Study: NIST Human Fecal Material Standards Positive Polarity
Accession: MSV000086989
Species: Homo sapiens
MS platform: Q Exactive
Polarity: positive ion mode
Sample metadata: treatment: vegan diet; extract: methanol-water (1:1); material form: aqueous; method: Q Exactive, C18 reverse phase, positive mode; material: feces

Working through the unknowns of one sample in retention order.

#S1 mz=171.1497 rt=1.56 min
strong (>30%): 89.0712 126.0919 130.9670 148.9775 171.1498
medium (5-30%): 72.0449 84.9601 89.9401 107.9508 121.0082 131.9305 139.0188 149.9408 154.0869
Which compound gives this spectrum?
Best ion formula, uncertain: C9H19N2O+. Some main peaks are unassigned, so the spectrum may be mixed.

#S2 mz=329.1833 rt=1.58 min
strong (>30%): 329.1831 [precursor]
medium (5-30%): 70.0657 [C4H8N+] 74.0604 [C3H8NO+] 86.0968 [C5H12N+] 130.0869 [C6H12NO2+] 171.1134 [C8H15N2O2+] 185.1294 [C9H17N2O2+] 208.8836 229.1559 [C11H21N2O3+] 236.8782 264.8739 283.1779 [C13H23N4O3+ (CH2O2 lost)]
weak (<5%): 116.0711 [C5H10NO2+] 187.1452 [C9H19N2O2+]
Which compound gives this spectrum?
Best ion formula, uncertain: C14H25N4O5+. A better scan would help confirm this. Confidence 0.69.

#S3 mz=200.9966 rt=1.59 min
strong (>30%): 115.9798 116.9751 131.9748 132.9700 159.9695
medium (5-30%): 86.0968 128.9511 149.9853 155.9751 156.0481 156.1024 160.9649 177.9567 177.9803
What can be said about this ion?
Reads as inorganic or metal-containing ion. Confidence 0.80.

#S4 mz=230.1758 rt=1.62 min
strong (>30%): 144.1025 [C7H14NO2+ (C5H10O lost)]
medium (5-30%): 72.0812 [C4H10N+] 86.0968 [C5H12N+] 98.0967 [C6H12N+] 99.0444 [C5H7O2+] 126.0920 [C7H12NO+] 166.1232 [C10H16NO+ (C2H8O2 lost)] 186.0925 230.1758 [precursor]
weak (<5%): 70.0656 101.0600 [C5H9O2+] 127.0953 137.0604 145.1058
Annotation?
C12H24NO3+; most likely C12H23NO3 as [M+H]+. No structure assigned. Confidence 0.73.

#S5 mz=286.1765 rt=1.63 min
strong (>30%): 116.0711 [C5H10NO2+] 143.1185 [C7H15N2O+]
medium (5-30%): 70.0656 [C4H8N+] 72.0813 [C4H10N+] 86.0968 [C5H12N+] 127.0872 [C6H11N2O+] 155.0819 [C7H11N2O2+] 171.1134 [C8H15N2O2+] 188.0690 190.8734 208.8841 226.8942 236.8790 264.8736
What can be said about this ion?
C13H24N3O4+; most likely C13H23N3O4 as [M+H]+. No structure assigned. A better scan would help confirm this. Confidence 0.73.
Possible structures for C13H23N3O4 [M+H]+ (probability): Gly-Ile-Pro, CCC(C)C(NC(=O)CN)C(=O)N1CCCC1C(=O)O 0.33; Gly-Leu-Pro, CC(C)CC(NC(=O)CN)C(=O)N1CCCC1C(=O)O 0.03; not listed 0.64

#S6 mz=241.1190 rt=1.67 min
strong (>30%): 134.0971 [C9H12N+] 197.1295 [C10H17N2O2+ (CO2 lost)] 210.1246
medium (5-30%): 70.0657 [C4H8N+] 84.0812 [C5H10N+] 102.0918 [C5H12NO+] 129.1029 [C6H13N2O+] 130.0870 [C6H12NO2+] 135.1004 142.9486 198.1135 [C10H16NO3+ (HNCO lost)] 219.9500 224.0924 [C11H14NO4+ (NH3 lost)] 224.1287
Which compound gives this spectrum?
Best ion formula, uncertain: C11H17N2O4+. Confidence 0.82.

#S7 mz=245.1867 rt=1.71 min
strong (>30%): 86.0967 [C5H12N+]
medium (5-30%): 60.0814 [C3H10N+] 87.1001 146.0607 156.0813 188.0714 245.1866 [precursor]
weak (<5%): 69.0704 84.0811 129.1028 132.1025 144.0814 174.0920 230.0819
Which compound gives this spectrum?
[M+H]+ of C12H24N2O3; probably Leucylleucine, CC(C)CC(N)C(=O)NC(CC(C)C)C(=O)O or a near isomer. Confidence 0.73.

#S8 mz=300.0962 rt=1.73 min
strong (>30%): 300.0963 [precursor]
medium (5-30%): 70.0657 [C4H8N+] 86.0968 [C5H12N+] 89.0600 [C4H9O2+] 116.0711 [C5H10NO2+] 157.1339 197.1291
weak (<5%): 72.0813 [C4H10N+] 84.0812 [C5H10N+] 133.0867 141.1032 [C7H13N2O+] 169.0979 [C8H13N2O2+] 254.1507 283.1765
Best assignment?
C13H15N3NaO4+; most likely C13H15N3O4 as [M+Na]+. No structure assigned. Another ion of the same compound would help confirm this. Confidence 0.81.

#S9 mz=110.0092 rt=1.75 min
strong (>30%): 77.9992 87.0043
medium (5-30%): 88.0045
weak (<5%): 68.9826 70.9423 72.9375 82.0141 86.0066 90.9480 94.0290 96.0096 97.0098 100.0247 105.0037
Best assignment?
Likely magnesium adduct ion: MgC3H4NO2+. Confidence 0.94.

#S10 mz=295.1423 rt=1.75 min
strong (>30%): 136.0764 [C8H10NO+] 260.1036 [C13H14N3O3+ (H2O + NH3 lost)] 278.1143 [C13H16N3O4+ (NH3 lost)]
medium (5-30%): 84.0447 [C4H6NO+] 120.0813 [C8H10N+] 166.0869 [C9H12NO2+] 191.1185 [C11H15N2O+] 261.1075 279.1180
weak (<5%): 86.0967 141.0664 [C6H9N2O2+] 176.0714 186.0923 196.1341
What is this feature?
C13H19N4O4+; most likely C13H15N3O4 as [M+NH4]+. No structure assigned. Confidence 0.78.

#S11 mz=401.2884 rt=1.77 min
strong (>30%): 70.0656 [C4H8N+] 225.1717 [C11H21N4O+] 401.2885 [precursor]
medium (5-30%): 60.0564 72.0814 [C4H10N+] 86.0968 [C5H12N+] 112.0875 [C5H10N3+] 157.1091 [C6H13N4O+] 183.1501 [C10H19N2O+] 217.1192 [C9H17N2O4+] 229.1558 [C11H21N2O3+] 271.1777 [C12H23N4O3+] 288.2037 [C12H26N5O3+] 384.2625 [C18H34N5O4+ (NH3 lost)]
Which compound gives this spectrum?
[M+H]+ of C18H36N6O4; a weak lead is Arg-Ile-Ile, CCC(C)C(NC(=O)C(NC(=O)C(N)CCCN=C(N)N)C(C)CC)C(=O)O or something close to it. Likely class: Polypeptides. Confidence 0.52.
Possible structures for C18H36N6O4 [M+H]+ (probability): Arg-Ile-Ile, CCC(C)C(NC(=O)C(NC(=O)C(N)CCCN=C(N)N)C(C)CC)C(=O)O 0.11; Arg-Leu-Ile, CCC(C)C(NC(=O)C(CC(C)C)NC(=O)C(N)CCCN=C(N)N)C(=O)O 0.05; Arg-Leu-Leu, CC(C)CC(NC(=O)C(CC(C)C)NC(=O)C(N)CCCN=C(N)N)C(=O)O 0.04; Arg-Ile-Leu, CCC(C)C(NC(=O)C(N)CCCN=C(N)N)C(=O)NC(CC(C)C)C(=O)O 0.04; not listed 0.76

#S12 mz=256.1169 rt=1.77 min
strong (>30%): 256.1164 [precursor]
medium (5-30%): 70.0656 [C4H8N+] 98.0967 [C6H12N+] 182.0971
weak (<5%): 86.0967 [C5H12N+] 100.0759 [C5H10NO+] 108.0813 [C7H10N+] 116.0714 [C5H10NO2+] 129.1027 130.0868 [C6H12NO2+] 165.0427 232.9236 238.1061 [C10H17NNaO4+ (H2O lost)] 240.1246
Which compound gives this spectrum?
C10H19NNaO5+; most likely C10H19NO5 as [M+Na]+. No structure assigned. Another ion of the same compound would help confirm this. Confidence 0.77.

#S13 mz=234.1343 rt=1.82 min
strong (>30%): 104.0709 [C4H10NO2+]
medium (5-30%): 72.0449 [C3H6NO+] 85.0651 [C5H9O+] 87.0443 [C4H7O2+] 88.0396 [C3H6NO2+] 124.0763 [C7H10NO+] 130.0504 [C5H8NO3+] 184.0977 [C9H14NO3+ (CH6O2 lost)] 193.9309 202.1083 [C9H16NO4+ (CH4O lost)] 211.9413 216.1236 [C10H18NO4+ (H2O lost)] 234.1342 [precursor]
weak (<5%): 105.0743
What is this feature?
[M+H]+ of C10H19NO5; best candidate, uncertain: Methyl pantothenate, COC(=O)CCNC(=O)C(O)C(C)(C)CO. Confidence 0.54.
Possible structures for C10H19NO5 [M+H]+ (probability): Methyl pantothenate, COC(=O)CCNC(=O)C(O)C(C)(C)CO 0.54; not listed 0.46

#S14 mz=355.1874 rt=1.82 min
strong (>30%): 112.0760 [C6H10NO+] 140.0713 [C7H10NO2+] 355.1868 [precursor]
medium (5-30%): 70.0656 [C4H8N+] 84.0811 [C5H10N+] 91.8883 135.0642 147.1137 [C6H15N2O2+] 187.1086 [C8H15N2O3+] 207.1137 [C11H15N2O2+] 212.1037 237.1240 [C12H17N2O3+] 307.9203 309.1827 [C16H25N2O4+ (CH2O2 lost)]
Identity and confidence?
Best ion formula, uncertain: C17H27N2O6+. Confidence 0.75.
Possible structures for C17H26N2O6 [M+H]+ (probability): CC(=O)N1CCCC1C(=O)OCCCOC(=O)C1CCCN1C(C)=O 0.13; CC(C)CC1C(=O)N2CCCC2C2(O)OC(C(=O)O)(C(C)C)C(=O)N12 0.07; CC(C)C1OC(=O)C(C(C)C)OC(=O)C2CCCN2C(=O)CNC1=O (in silico) 0.03; not listed 0.77

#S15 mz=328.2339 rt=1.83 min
strong (>30%): 89.0600 [C4H9O2+] 133.0865 [C6H13O3+] 283.1760 [C12H27O7+ (C2H7N lost)]
medium (5-30%): 70.0656 74.0605 86.0966 116.0711 134.0900 177.1127 [C8H17O4+] 187.1449 208.8841 264.8733 284.1791 328.2340 [precursor]
Identity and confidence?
[M+NH4]+ of C14H30O7; best candidate, uncertain: CCOCCOCCOCCOCCOCCOCCO. Confidence 0.60.
Possible structures for C14H30O7 [M+NH4]+ (probability): CCOCCOCCOCCOCCOCCOCCO 0.60; not listed 0.40
